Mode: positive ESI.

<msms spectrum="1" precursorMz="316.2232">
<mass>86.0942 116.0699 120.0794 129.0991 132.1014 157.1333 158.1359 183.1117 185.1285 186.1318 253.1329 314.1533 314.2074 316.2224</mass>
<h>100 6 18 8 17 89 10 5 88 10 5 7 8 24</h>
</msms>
Likely formula C15H29N3O4 ([M+H]+, ion C15H30N3O4+). (p = 0.95). It comes off at 160 s.
Possible structures for C15H29N3O4 [M+H]+ (probability): Ala-Ile-Ile, CCC(C)C(NC(=O)C(NC(=O)C(C)N)C(C)CC)C(=O)O 0.08 | Ala-Ile-Leu, CCC(C)C(NC(=O)C(C)N)C(=O)NC(CC(C)C)C(=O)O 0.06 | Ala-Leu-Ile, CCC(C)C(NC(=O)C(CC(C)C)NC(=O)C(C)N)C(=O)O 0.05 | Ala-Leu-Leu, CC(C)CC(NC(=O)C(CC(C)C)NC(=O)C(C)N)C(=O)O 0.03 | not listed 0.78
Fragment ions: m/z 316.2224 C15H30N3O4+ (precursor) | m/z 185.1285 C9H17N2O2+ loss of C6H13NO2 | m/z 183.1117 C9H15N2O2+ loss of C6H15NO2 | m/z 157.1333 C8H17N2O+ loss of C7H13NO3 | m/z 132.1014 C6H14NO2+ loss of C9H16N2O2 | m/z 120.0794 C8H10N+ loss of C7H20N2O4 | m/z 116.0699 C5H10NO2+

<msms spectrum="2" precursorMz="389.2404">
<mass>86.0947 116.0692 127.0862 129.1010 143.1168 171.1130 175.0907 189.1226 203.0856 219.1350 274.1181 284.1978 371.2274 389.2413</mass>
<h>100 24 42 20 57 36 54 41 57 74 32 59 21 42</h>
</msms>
Likely formula C17H32N4O6 ([M+H]+, ion C17H33N4O6+). (p = 0.77). It comes off at 154 s.
Fragment ions: m/z 389.2413 C17H33N4O6+ (precursor) | m/z 371.2274 C17H31N4O5+ loss of H2O | m/z 189.1226 C8H17N2O3+ | m/z 171.1130 C8H15N2O2+ | m/z 143.1168 C7H15N2O+ | m/z 129.1010 C6H13N2O+ | m/z 127.0862 C6H11N2O+ | m/z 116.0692 C5H10NO2+

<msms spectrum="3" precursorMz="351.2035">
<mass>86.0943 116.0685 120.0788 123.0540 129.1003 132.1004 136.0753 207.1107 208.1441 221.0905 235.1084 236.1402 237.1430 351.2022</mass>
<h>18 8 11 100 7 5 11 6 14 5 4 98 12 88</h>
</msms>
Tentative composition C17H27N4O4+. (p = 0.54). It comes off at 151 s.
Fragment ions: m/z 351.2022 C17H27N4O4+ (precursor) | m/z 236.1402 C14H20O3+• | m/z 221.0905 C11H13N2O3+ loss of C6H14N2O | m/z 208.1441 C11H18N3O+ loss of C6H9NO3 | m/z 136.0753 C8H10NO+ | m/z 123.0540 C6H7N2O+

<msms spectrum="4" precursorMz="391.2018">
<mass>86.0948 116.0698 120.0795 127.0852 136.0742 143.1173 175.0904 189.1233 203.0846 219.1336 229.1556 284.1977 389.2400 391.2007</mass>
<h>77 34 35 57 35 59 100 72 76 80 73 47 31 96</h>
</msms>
Likely formula C16H30N4O5S ([M+H]+, ion C16H31N4O5S+). (p = 0.77). It comes off at 154 s.
Possible structures for C16H30N4O5S [M+H]+ (probability): CCC(C)C(NC(=O)CNC(=O)C(CCSC)NC(=O)C(C)N)C(=O)O (in silico) 0.06 | CCC(C)C(NC(=O)CNC(=O)C(CCSC)NC(=O)CCN)C(=O)O 0.06 | not listed 0.88
Fragment ions: m/z 391.2007 C16H31N4O5S+ (precursor) | m/z 229.1556 C14H19N3+• | m/z 219.1336 C9H19N2O4+ loss of C7H12N2OS | m/z 189.1233 C8H17N2O3+ | m/z 143.1173 C7H15N2O+ | m/z 127.0852 C6H11N2O+ | m/z 120.0795 C8H10N+ | m/z 116.0698 C5H10NO2+

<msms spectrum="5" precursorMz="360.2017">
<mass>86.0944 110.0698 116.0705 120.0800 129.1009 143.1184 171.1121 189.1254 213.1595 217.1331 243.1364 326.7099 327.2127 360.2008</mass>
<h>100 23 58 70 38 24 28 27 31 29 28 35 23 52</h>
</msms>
By mass alone: 171.1121 C8H15N2O2+, 120.0800 C8H10N+, 116.0705 C5H10NO2+. Formula: undetermined. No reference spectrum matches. It comes off at 153 s.

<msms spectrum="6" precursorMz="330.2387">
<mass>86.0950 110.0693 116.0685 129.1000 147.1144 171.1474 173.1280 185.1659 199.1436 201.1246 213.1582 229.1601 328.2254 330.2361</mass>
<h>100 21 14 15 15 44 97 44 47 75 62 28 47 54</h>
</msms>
Ion formula C16H32N3O4+; adduct and structure open. This scan alone may not settle the call. It comes off at 158 s.

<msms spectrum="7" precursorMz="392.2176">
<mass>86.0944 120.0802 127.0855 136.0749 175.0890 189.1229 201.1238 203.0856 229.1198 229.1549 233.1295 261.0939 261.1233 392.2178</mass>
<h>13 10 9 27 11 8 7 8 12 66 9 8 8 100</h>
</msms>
Tentative composition C20H30N3O5+. It comes off at 155 s.

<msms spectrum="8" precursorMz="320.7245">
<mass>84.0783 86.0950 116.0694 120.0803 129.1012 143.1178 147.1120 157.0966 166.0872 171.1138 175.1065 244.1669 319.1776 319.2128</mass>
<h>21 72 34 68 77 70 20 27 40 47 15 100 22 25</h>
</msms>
By mass alone: 120.0803 C8H10N+, 116.0694 C5H10NO2+. Formula: undetermined. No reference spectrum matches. It comes off at 155 s.

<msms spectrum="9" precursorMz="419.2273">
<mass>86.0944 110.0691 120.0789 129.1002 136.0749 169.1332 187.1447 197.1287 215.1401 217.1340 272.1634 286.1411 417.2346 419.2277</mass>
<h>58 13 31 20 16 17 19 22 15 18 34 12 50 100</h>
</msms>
Tentative composition C21H31N4O5+. This scan alone may not settle the call. It comes off at 158 s.

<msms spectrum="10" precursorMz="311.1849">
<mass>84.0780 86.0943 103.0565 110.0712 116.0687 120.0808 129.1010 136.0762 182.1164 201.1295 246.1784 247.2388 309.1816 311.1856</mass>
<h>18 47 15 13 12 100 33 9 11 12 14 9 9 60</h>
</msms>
By mass alone: 120.0808 C8H10N+. Formula: undetermined. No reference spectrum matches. It comes off at 149 s.

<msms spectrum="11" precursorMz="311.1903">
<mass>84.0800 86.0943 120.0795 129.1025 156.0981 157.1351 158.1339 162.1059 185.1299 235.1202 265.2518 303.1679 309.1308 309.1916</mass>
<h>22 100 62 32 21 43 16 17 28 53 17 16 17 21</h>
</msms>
By mass alone: 129.1025 C6H13N2O+, 120.0795 C8H10N+, 84.0800 C5H10N+. Formula: undetermined. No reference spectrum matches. It comes off at 157 s.

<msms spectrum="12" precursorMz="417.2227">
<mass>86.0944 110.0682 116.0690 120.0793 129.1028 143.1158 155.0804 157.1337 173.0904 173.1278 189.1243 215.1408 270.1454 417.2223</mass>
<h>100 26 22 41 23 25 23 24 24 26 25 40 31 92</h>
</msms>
By mass alone: 173.1278 C8H17N2O2+, 173.0904 C7H13N2O3+, 157.1337 C8H17N2O+. Formula: undetermined. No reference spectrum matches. It comes off at 152 s.

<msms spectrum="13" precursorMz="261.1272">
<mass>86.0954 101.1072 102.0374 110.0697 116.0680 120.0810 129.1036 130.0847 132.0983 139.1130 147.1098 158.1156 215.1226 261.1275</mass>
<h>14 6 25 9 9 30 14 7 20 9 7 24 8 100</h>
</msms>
By mass alone: 101.1072 C5H13N2+, 86.0954 C5H12N+. Formula: undetermined. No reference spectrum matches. It comes off at 159 s.

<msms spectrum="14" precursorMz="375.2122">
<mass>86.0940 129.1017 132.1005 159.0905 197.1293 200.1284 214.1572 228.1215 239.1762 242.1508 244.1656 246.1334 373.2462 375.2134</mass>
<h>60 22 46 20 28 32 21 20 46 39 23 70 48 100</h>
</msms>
By mass alone: 159.0905 C10H11N2+, 129.1017 C6H13N2O+. Formula: undetermined. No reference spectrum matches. It comes off at 160 s.

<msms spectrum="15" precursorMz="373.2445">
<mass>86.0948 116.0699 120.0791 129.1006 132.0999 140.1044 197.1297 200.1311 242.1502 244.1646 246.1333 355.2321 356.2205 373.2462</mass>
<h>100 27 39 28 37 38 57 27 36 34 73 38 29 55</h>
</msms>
Losses from the precursor: H2O to 355.2321. By mass alone: 116.0699 C5H10NO2+. Formula: undetermined. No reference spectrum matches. It comes off at 159 s.

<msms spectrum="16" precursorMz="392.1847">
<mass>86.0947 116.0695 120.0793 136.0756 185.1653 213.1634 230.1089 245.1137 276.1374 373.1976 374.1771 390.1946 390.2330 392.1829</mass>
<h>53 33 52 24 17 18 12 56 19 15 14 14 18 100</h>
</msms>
Tentative composition C24H26NO4+. Possibly formed in the source. It comes off at 147 s.

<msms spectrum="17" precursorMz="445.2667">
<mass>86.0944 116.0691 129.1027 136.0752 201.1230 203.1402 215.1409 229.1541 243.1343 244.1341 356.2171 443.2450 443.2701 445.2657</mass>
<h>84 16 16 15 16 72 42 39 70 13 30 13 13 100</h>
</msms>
Likely formula C20H36N4O7 ([M+H]+, ion C20H37N4O7+). (p = 0.96). It comes off at 161 s.
Fragment ions: m/z 445.2657 C20H37N4O7+ (precursor) | m/z 356.2171 C17H30N3O5+ loss of C3H7NO2 | m/z 243.1343 C14H17N3O+• | m/z 229.1541 C11H21N2O3+ | m/z 215.1409 C13H17N3+• | m/z 203.1402 C12H17N3+• | m/z 201.1230 C9H17N2O3+ | m/z 136.0752 C8H10NO+

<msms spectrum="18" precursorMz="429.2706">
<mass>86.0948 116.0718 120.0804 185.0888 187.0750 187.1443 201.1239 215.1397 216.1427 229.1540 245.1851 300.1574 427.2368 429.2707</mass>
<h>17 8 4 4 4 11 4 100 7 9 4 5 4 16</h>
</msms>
Tentative composition C20H37N4O6+. This scan alone may not settle the call. (p = 0.81). It comes off at 160 s.
Fragment ions: m/z 429.2707 C20H37N4O6+ (precursor) | m/z 300.1574 C18H22NO3+ loss of C2H15N3O3 | m/z 245.1851 C12H25N2O3+ loss of C8H12N2O3 | m/z 229.1540 C11H21N2O3+ | m/z 215.1397 C13H17N3+•

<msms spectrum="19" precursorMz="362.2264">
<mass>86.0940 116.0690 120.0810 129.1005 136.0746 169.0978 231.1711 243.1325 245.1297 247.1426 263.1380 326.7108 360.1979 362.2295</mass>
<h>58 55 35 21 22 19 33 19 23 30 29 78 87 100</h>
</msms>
By mass alone: 120.0810 C8H10N+. Formula: undetermined. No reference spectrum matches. It comes off at 152 s.

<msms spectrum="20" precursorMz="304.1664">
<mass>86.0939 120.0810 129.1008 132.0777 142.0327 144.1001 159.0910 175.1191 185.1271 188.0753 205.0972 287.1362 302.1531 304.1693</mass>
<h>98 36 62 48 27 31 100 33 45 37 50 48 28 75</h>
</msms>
By mass alone: 159.0910 C10H11N2+, 120.0810 C8H10N+. Formula: undetermined. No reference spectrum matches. It comes off at 148 s.

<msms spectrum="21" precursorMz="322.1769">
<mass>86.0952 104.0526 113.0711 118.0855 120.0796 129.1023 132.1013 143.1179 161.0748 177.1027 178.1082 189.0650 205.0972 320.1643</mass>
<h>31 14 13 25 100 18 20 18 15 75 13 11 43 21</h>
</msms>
Tentatively Gly-Phe-Val, CC(C)C(NC(=O)C(Cc1ccccc1)NC(=O)CN)C(=O)O or a related isomer (C16H23N3O4, [M+H]+). (p = 0.52). It comes off at 149 s.
Possible structures for C16H23N3O4 [M+H]+ (probability): Gly-Phe-Val, CC(C)C(NC(=O)C(Cc1ccccc1)NC(=O)CN)C(=O)O 0.52 | not listed 0.48
Fragment ions: m/z 205.0972 C11H13N2O2+ loss of C5H11NO2 | m/z 189.0650 C10H9N2O2+ loss of C6H15NO2 | m/z 143.1179 C7H15N2O+ loss of C9H9NO3 | m/z 132.1013 C6H14NO2+ loss of C10H10N2O2 | m/z 129.1023 C6H13N2O+ loss of C10H11NO3 | m/z 120.0796 C8H10N+ | m/z 118.0855 C5H12NO2+ | m/z 113.0711 C5H9N2O+ | m/z 86.0952 C5H12N+

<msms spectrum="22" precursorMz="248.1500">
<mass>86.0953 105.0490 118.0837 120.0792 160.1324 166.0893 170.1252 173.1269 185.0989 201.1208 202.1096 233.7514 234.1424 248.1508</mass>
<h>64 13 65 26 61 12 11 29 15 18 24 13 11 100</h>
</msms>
Losses from the precursor: C6H10O5 to 86.0953. By mass alone: 160.1324 C8H18NO2+, 86.0953 C5H12N+. Formula: undetermined. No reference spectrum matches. It comes off at 161 s.

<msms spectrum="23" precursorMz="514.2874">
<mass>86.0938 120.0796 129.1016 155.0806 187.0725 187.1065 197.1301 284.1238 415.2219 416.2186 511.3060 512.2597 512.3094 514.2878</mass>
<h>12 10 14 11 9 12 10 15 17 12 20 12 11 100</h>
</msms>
Likely formula C23H39N5O8 ([M+H]+, ion C23H40N5O8+). This scan alone may not settle the call. (p = 0.89). It comes off at 150 s.
Fragment ions: m/z 514.2878 C23H40N5O8+ (precursor) | m/z 284.1238 C12H18N3O5+ | m/z 187.1065 C8H15N2O3+ | m/z 187.0725 C10H9N3O+• | m/z 155.0806 C7H11N2O2+ | m/z 129.1016 C6H13N2O+ | m/z 120.0796 C8H10N+

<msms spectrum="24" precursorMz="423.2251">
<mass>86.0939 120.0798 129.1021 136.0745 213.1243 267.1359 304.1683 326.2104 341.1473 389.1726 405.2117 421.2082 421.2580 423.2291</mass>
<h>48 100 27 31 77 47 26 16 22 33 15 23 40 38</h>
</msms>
Tentative composition C20H31N4O6+. (p = 0.59). It comes off at 148 s.
Fragment ions: m/z 405.2117 C20H29N4O5+ loss of H2O | m/z 341.1473 C19H21N2O4+ loss of CH10N2O2 | m/z 304.1683 C19H20N4+• | m/z 267.1359 C18H19O2+ loss of C2H12N4O4 | m/z 213.1243 C13H15N3+• | m/z 136.0745 C8H10NO+ | m/z 129.1021 C6H13N2O+ | m/z 120.0798 C8H10N+

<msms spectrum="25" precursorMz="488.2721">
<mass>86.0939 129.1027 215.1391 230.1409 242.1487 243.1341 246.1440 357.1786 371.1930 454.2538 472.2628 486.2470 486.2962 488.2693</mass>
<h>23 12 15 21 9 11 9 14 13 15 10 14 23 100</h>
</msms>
Formula: undetermined. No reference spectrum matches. It comes off at 146 s.

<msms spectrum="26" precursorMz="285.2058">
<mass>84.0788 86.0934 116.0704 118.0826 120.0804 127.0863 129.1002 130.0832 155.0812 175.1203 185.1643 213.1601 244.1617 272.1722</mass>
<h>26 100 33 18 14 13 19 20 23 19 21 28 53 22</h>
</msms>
By mass alone: 120.0804 C8H10N+. Formula: undetermined. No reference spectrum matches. It comes off at 148 s.

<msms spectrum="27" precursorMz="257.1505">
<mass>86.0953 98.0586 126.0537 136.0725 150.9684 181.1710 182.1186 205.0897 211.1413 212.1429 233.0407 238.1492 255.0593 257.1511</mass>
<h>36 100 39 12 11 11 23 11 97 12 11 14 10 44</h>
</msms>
Likely formula C12H20N2O4 ([M+H]+, ion C12H21N2O4+). It comes off at 158 s.

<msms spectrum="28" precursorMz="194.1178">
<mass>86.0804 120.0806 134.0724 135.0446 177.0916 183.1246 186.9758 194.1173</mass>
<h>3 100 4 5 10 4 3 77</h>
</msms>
Likely formula C11H15NO2 ([M+H]+, ion C11H16NO2+). This scan alone may not settle the call. (p = 0.83). It comes off at 154 s.
Fragment ions: m/z 194.1173 C11H16NO2+ (precursor) | m/z 120.0806 C8H10N+ loss of C3H6O2

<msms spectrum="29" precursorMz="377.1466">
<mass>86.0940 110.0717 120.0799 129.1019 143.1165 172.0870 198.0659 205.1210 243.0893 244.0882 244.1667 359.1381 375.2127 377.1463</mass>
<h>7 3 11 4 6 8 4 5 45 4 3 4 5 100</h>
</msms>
By mass alone: 129.1019 C6H13N2O+, 120.0799 C8H10N+. Formula: undetermined. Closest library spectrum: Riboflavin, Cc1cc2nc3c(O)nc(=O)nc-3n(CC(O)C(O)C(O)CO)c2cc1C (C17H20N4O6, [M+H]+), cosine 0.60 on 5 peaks; too weak to name it. It comes off at 150 s.

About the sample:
Organism or sample type: Mus musculus
Instrument: maXis
Genotype: Iga knockout
Method: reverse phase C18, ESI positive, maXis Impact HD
Strain: C57Bl/6
Material: feces
Time: 11 months
Treatment: high-fat diet
Health: NASH, HCC, no IgA
Antibiotics: none
Extract: ethanol-water (9:1)
Title: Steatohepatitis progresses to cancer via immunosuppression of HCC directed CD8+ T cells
